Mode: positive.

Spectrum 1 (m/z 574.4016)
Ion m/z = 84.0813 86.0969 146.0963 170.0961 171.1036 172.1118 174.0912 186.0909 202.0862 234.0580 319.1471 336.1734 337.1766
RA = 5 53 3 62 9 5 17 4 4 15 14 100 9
Ion C33H56N3O3S+, likely [M+H]+ of C33H55N3O3S; structure open. Class: Naphthalenes. (p = 0.98). Retention time: 2552 s.
Chance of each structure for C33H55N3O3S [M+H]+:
- CCCCCCCCCCCCCCCC(=O)NCCCCCNS(=O)(=O)c1cccc2c(N(C)C)cccc12 (in silico) (22%)
- other (78%)
Assigned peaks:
- 234.0580 C12H12NO2S+
- 174.0912 C11H12NO+
- 172.1118 C12H14N+
- 170.0961 C12H12N+
- 86.0969 C5H12N+
- 84.0813 C5H10N+

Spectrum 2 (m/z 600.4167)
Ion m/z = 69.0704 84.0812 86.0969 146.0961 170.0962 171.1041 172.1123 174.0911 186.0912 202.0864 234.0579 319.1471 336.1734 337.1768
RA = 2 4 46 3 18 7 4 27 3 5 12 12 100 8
Ion C35H58N3O3S+, likely [M+H]+ of C35H57N3O3S; structure open. Retention time: 2553 s.

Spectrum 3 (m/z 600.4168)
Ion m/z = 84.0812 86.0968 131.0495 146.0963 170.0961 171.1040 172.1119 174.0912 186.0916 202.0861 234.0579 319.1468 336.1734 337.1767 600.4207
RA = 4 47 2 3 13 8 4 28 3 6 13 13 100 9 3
Ion C35H58N3O3S+, likely [M+H]+ of C35H57N3O3S; structure open. Retention time: 2553 s.

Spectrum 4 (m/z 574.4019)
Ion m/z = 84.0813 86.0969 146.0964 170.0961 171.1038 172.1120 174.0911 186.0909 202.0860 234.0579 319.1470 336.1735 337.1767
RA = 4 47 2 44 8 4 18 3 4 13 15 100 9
Ion C33H56N3O3S+, likely [M+H]+ of C33H55N3O3S; structure open. Class: Naphthalenes. (p = 0.98). Retention time: 2554 s.
Chance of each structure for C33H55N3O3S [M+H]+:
- CCCCCCCCCCCCCCCC(=O)NCCCCCNS(=O)(=O)c1cccc2c(N(C)C)cccc12 (in silico) (22%)
- other (78%)
Assigned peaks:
- 234.0579 C12H12NO2S+
- 174.0911 C11H12NO+
- 170.0961 C12H12N+
- 86.0969 C5H12N+
- 84.0813 C5H10N+

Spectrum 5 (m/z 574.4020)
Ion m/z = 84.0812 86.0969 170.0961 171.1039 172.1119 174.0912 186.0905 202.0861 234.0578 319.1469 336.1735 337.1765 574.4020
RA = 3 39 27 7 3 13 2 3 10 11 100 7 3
Ion C33H56N3O3S+, likely [M+H]+ of C33H55N3O3S; structure open. Retention time: 2555 s.

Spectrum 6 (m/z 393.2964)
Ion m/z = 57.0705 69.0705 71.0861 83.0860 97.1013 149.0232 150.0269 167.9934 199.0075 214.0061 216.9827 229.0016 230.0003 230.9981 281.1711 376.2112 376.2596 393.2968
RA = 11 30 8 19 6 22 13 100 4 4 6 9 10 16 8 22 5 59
The ion is C22H42NaO4+. This ion alone may not settle the call. Some main peaks are unassigned, so the spectrum may be mixed. Retention time: 2555 s.

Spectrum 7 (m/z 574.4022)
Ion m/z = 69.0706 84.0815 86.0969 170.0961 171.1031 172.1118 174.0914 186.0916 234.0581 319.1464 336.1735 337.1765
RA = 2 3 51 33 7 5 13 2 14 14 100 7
Ion C33H56N3O3S+, likely [M+H]+ of C33H55N3O3S; structure open. Retention time: 2556 s.

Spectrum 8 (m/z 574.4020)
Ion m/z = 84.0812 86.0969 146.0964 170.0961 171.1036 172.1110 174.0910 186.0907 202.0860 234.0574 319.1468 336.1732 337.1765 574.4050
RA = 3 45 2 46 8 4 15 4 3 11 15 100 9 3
Ion C33H56N3O3S+, likely [M+H]+ of C33H55N3O3S; structure open. Retention time: 2557 s.

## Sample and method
Source given for the study: environmental samples
Method: carboxylic derivatization
Title: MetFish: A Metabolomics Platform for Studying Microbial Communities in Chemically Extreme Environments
